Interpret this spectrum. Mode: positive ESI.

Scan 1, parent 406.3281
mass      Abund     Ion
360.322   1.00      C22H43NNaO+ loss of CH2O2
406.328   0.75      precursor
361.329   0.12
105.072   0.06
245.223   0.05
181.086   0.02
369.796   0.02
135.113   0.02
287.192   0.02
150.134   0.02
Call: Ion formula probably C23H45NNaO3+. (p = 0.65).

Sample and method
Organism: Homo sapiens
MS platform: 6545 Q-TOF LC/MS
Title: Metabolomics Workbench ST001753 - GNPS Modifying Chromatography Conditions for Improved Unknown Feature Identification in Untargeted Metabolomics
Tags: GNPS
Repository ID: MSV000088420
